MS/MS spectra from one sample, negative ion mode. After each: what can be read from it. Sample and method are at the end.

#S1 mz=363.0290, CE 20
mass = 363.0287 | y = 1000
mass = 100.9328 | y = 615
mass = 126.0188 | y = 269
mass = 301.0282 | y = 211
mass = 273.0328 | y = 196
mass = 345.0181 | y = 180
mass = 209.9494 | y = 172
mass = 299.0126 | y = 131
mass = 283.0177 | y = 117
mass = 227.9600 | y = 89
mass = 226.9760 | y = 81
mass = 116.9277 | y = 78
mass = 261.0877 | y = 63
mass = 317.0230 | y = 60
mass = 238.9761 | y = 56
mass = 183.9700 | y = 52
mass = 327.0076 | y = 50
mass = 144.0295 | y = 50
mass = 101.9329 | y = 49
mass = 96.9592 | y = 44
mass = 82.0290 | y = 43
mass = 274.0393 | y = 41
Mass differences fit H2O to 345.0181, CH2O2 + H2O to 299.0126.

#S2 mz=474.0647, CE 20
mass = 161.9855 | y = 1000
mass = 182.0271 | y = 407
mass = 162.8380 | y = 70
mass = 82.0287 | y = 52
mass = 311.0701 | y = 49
Candidate ion formulas, none certain: C25H16NO7S-, score 0.18.

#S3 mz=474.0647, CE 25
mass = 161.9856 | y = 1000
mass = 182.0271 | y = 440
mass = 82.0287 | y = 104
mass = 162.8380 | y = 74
Candidate ion formulas, none certain: C25H16NO7S-, score 0.18.

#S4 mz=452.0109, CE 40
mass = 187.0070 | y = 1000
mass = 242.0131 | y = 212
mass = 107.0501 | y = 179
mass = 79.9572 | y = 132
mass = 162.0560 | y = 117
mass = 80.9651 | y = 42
No annotation.

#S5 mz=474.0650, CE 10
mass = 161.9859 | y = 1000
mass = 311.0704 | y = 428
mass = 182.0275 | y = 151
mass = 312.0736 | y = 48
Candidate ion formulas, none certain: C17H20N3O9S2-, score 0.12.

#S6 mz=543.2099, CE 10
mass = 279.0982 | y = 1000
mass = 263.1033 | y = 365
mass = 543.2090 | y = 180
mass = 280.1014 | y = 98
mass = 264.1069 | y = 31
Candidate ion formulas, none certain: C26H31N4O9-, score 0.16.

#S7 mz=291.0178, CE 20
mass = 291.0177 | y = 1000 | ann = C10H11O8S- (precursor)
mass = 211.0607 | y = 521 | ann = C10H11O5-
mass = 145.0612 | y = 119
mass = 135.0057 | y = 106
mass = 93.0339 | y = 91 | ann = C6H5O-
mass = 139.0005 | y = 53
mass = 181.0500 | y = 46 | ann = C9H9O4-
mass = 149.0601 | y = 43 | ann = C9H9O2-
mass = 212.0641 | y = 40
mass = 112.0159 | y = 35
mass = 127.0506 | y = 25
mass = 113.0227 | y = 18
mass = 96.9594 | y = 18
mass = 161.0635 | y = 17
Ion formula probably C10H11O8S-.

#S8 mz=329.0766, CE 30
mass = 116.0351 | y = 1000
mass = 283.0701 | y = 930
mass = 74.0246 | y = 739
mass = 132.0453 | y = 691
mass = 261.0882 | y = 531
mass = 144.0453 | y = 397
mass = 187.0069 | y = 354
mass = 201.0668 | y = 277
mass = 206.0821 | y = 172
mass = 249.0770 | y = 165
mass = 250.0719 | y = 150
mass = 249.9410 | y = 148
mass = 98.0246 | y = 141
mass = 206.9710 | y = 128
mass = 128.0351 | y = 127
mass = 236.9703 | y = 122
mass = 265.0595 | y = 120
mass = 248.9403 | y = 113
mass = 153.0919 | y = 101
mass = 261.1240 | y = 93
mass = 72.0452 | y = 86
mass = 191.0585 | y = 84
Mass differences fit CH2O2 to 283.0701, CH2O2 + H2O to 265.0595. Low-mass fragments fit 128.0351 C5H6NO3-, 116.0351 C4H6NO3-, 98.0246 C4H4NO2-, 74.0246 C2H4NO2-, 72.0452 C3H6NO-. Commonly read as 74.0246 (glycinate), though other structures fit.

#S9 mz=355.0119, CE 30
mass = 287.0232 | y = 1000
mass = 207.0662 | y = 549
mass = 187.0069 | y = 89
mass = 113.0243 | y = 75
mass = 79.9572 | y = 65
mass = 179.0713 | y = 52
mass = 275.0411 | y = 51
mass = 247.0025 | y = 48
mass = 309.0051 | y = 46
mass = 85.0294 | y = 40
Low-mass fragments fit 113.0243 C5H5O3-. Candidate ion formulas, none certain: C14H11O9S-, score 0.45.

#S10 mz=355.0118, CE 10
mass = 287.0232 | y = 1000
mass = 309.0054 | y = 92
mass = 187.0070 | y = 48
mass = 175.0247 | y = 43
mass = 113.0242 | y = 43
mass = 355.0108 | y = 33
Candidate ion formulas, none certain: C14H11O9S-, score 0.42.

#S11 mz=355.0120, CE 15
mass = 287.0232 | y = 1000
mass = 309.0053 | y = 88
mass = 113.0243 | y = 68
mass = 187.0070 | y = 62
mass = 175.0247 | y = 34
Candidate ion formulas, none certain: C14H11O9S-, score 0.52. Under C14H11O9S-: fragment formulas: 309.0053 C13H9O7S-, 187.0070 C7H7O4S-, 113.0243 C5H5O3-.

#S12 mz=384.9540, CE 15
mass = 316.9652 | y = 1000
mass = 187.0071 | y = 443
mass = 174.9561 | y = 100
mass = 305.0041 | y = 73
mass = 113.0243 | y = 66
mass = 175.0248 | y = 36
Low-mass fragments fit 113.0243 C5H5O3-. Candidate ion formulas, none certain: C10H9O12S2-, score 0.34.

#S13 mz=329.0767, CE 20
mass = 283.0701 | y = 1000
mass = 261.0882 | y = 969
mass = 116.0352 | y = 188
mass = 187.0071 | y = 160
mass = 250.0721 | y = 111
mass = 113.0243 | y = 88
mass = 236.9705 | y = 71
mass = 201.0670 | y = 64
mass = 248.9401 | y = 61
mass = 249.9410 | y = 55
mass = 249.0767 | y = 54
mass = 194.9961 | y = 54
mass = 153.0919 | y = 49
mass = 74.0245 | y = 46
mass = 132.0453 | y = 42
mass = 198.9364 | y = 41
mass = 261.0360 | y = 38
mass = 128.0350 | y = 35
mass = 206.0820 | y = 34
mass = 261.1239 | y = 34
Mass differences fit CH2O2 to 283.0701. Low-mass fragments fit 116.0352 C4H6NO3-, 113.0243 C5H5O3-.

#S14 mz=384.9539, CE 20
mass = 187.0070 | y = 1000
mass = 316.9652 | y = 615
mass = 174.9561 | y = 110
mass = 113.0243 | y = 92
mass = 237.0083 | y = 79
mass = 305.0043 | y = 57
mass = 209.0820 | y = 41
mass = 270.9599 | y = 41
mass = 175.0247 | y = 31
Low-mass fragments fit 113.0243 C5H5O3-. Candidate ion formulas, none certain: C10H9O12S2-, score 0.37.

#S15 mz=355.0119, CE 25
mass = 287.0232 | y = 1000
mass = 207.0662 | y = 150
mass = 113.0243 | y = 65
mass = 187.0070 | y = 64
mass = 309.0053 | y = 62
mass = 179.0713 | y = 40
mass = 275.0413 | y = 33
Low-mass fragments fit 113.0243 C5H5O3-. Candidate ion formulas, none certain: C14H11O9S-, score 0.46.

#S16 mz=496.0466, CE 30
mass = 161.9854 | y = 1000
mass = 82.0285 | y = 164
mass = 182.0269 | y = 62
Not annotated.

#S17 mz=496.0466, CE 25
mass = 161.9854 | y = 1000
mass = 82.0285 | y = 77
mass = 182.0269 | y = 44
Unassigned.

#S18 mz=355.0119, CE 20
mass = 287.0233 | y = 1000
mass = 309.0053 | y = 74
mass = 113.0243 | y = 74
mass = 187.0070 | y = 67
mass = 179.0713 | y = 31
Low-mass fragments fit 113.0243 C5H5O3-. Candidate ion formulas, none certain: C14H11O9S-, score 0.46.

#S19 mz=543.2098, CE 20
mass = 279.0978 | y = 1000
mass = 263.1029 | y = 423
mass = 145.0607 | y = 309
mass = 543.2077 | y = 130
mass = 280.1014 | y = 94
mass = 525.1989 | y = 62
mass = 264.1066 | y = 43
Low-mass fragments fit 145.0607 C5H9N2O3-. Candidate ion formulas, none certain: C26H31N4O9-, score 0.12.

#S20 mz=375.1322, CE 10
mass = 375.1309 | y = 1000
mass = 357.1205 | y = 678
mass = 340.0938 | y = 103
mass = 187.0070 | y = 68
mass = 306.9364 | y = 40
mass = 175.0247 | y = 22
Mass differences fit H2O to 357.1205, H2O + NH3 to 340.0938. Candidate ion formulas, none certain: C15H24N2O7P-, score 0.36.

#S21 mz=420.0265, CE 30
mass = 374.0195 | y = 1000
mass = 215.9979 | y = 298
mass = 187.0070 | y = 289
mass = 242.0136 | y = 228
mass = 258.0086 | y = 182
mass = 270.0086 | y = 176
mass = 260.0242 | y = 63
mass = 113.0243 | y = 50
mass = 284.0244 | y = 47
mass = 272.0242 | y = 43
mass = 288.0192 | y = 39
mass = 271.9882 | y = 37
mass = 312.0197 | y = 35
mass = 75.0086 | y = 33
Mass differences fit CH2O2 to 374.0195. Low-mass fragments fit 113.0243 C5H5O3-. Candidate ion formulas, none certain: C11H18NO12S2-, score 0.12.

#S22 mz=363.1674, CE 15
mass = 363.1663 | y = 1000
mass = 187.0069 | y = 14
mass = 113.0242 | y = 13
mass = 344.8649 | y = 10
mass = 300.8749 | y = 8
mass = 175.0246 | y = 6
Ion formula probably C16H27O9-.

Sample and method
Study organism: Homo sapiens
Project: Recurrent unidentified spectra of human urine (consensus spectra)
